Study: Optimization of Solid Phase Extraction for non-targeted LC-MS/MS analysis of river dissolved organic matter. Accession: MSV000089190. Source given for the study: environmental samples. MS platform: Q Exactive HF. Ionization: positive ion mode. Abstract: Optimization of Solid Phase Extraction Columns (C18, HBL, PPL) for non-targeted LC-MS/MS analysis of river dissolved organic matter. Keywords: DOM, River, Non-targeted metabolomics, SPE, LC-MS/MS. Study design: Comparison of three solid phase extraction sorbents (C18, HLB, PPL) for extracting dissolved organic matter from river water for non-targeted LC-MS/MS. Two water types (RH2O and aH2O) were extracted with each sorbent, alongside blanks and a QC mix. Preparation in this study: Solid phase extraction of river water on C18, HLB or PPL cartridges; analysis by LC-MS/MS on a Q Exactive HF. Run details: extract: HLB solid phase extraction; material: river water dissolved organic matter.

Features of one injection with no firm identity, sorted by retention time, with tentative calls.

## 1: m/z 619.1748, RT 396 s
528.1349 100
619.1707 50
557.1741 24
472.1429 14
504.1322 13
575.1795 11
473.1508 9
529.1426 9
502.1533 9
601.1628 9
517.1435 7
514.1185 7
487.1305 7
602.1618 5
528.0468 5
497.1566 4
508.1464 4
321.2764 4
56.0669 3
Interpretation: Formula candidates: C32H31N2O9S+ 0.60. Top candidate: [M+H]+ of C32H30N2O9S.

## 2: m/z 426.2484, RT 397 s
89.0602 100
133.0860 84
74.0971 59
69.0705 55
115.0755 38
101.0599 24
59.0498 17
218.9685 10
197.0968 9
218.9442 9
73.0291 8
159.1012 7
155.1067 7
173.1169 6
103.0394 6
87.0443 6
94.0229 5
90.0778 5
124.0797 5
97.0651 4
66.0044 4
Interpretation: Best ion formula, uncertain: C22H36NO7+.

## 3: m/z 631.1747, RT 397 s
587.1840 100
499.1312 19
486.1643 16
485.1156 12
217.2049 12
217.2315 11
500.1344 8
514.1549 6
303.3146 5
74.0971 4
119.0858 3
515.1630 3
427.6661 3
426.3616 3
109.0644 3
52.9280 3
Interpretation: Formula candidates: C33H31N2O9S+ 0.28.

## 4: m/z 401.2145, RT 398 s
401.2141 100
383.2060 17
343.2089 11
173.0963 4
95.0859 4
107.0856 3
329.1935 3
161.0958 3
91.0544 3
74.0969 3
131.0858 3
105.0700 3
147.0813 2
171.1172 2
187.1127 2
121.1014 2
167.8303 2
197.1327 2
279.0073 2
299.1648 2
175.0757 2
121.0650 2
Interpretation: Best ion formula, uncertain: C18H34NaO8+. This ion alone may not settle the call.

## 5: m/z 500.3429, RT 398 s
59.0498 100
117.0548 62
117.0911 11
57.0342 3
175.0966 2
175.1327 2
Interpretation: Peaks explained: 117.0911 C6H13O2+, 117.0548 C5H9O3+, 59.0498 C3H7O+. Likely formula C23H46O10 ([M+NH4]+, ion C23H50NO10+).
Structure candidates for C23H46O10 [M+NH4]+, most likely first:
- CC(O)COC(C)COC(C)COC(C)COC(C)COC(C)COC(C)COCC(=O)O (in silico), p=14%
- CC(CO)OCC(C)OCC(C)OCC(C)OCC(C)OCC(C)OCC(C)OCC(=O)O (in silico), p=4%
- none of these, p=82%

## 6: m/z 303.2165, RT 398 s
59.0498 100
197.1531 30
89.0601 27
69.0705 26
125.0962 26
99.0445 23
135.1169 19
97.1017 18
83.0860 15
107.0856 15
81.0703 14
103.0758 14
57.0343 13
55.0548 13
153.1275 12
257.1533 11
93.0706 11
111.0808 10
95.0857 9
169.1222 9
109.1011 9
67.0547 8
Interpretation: Best ion formula, uncertain: C16H31O5+.
Structure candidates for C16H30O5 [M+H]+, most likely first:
- C=CCCCCCCCC(=O)OCCOCCOCCO (in silico), p=10%
- none of these, p=90%

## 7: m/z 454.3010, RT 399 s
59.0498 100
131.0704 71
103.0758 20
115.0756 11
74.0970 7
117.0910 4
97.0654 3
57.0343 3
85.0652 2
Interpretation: Best ion formula, uncertain: C21H44NO9+.

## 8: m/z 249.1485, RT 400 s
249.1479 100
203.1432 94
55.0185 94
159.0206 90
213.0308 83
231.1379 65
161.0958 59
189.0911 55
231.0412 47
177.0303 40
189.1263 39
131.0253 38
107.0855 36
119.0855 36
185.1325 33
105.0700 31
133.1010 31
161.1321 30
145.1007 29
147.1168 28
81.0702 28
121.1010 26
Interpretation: Precursor loses H2O to 231.1379, CH2O2 to 203.1432, CH2O2 + H2O to 185.1325. Assigned ions: 231.1379 C15H19O2+, 203.1432 C14H19O+, 55.0185 C3H3O+. Likely formula C15H20O3 ([M+H]+, ion C15H21O3+).

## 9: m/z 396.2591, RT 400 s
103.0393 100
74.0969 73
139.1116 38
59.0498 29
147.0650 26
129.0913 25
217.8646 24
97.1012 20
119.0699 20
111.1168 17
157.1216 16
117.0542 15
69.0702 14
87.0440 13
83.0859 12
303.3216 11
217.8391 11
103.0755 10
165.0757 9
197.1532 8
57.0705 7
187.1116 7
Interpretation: Peaks explained: 147.0650 C6H11O4+, 139.1116 C9H15O+, 129.0913 C7H13O2+, 103.0393 C4H7O3+, 74.0969 C4H12N+, 59.0498 C3H7O+. Likely formula C18H37NO8 ([M+H]+, ion C18H38NO8+).
Structure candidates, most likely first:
- CC(C)(C)OC(=O)COCCOCCOCCOCCOCCOCCN as [M+H]+, p=21%
- CC(C)(C)OC(=O)COCCOCCOCCOCC(=O)OC(C)(C)C as [M+NH4]+, p=16%
- CCCCOC(=O)COCCOCCOCCOCC(=O)OCCCC as [M+NH4]+, p=4%
- none of these, p=59%

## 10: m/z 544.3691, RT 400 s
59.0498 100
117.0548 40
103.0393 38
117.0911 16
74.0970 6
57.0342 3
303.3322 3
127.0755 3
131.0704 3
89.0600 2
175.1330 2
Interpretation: Best ion formula, uncertain: C25H54NO11+.

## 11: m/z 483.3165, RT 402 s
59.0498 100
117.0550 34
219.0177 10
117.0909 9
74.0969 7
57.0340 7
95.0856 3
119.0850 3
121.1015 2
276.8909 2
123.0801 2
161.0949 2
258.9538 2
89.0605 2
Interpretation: Main product ions: 117.0909 C6H13O2+, 117.0550 C5H9O3+, 59.0498 C3H7O+, 57.0340 C3H5O+. Best ion formula, uncertain: C23H47O10+.
Structure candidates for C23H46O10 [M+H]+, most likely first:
- CC(CO)OCC(C)OCC(C)OCC(C)OCC(C)OCC(C)OCC(C)OCC(=O)O (in silico), p=9%
- CC(O)COC(C)COC(C)COC(C)COC(C)COC(C)COC(C)COCC(=O)O (in silico), p=3%
- none of these, p=88%

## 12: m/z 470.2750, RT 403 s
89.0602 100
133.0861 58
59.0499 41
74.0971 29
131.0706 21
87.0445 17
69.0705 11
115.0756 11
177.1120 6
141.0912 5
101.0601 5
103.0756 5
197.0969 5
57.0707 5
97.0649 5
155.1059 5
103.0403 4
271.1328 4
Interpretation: Best ion formula, uncertain: C24H40NO8+.

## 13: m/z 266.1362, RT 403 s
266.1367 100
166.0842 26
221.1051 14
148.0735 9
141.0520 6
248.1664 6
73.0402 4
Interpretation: Tentatively Icaridin acid, CCC(C)OC(=O)N1CCCCC1CC(=O)O or a related isomer (C12H21NO4, [M+Na]+).

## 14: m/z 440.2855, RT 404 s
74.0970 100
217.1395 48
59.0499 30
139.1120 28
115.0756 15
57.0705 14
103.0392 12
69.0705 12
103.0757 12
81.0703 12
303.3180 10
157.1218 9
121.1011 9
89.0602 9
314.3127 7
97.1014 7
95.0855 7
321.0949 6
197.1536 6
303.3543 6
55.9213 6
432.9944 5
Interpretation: Low-mass fragments fit 139.1120 C9H15O+, 115.0756 C6H11O2+, 74.0970 C4H12N+.

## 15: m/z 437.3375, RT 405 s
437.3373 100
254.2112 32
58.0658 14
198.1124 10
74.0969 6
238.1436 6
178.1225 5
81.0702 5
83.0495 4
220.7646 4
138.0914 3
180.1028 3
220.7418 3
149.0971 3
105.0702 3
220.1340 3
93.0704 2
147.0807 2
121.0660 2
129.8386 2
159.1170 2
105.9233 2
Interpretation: Assigned ions: 254.2112 C15H28NO2+, 238.1436 C13H20NO3+, 198.1124 C10H16NO3+, 178.1225 C11H16NO+, 74.0969 C4H12N+, 58.0658 C3H8N+. Likely formula C25H44N2O4 ([M+H]+, ion C25H45N2O4+).
Structure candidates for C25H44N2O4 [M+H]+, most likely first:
- CC1(C)CC2(CC(C)(C)N1)OC1(CCCCCCCCCCC1)N(CCC(=O)O)C2=O, p=44%
- none of these, p=56%
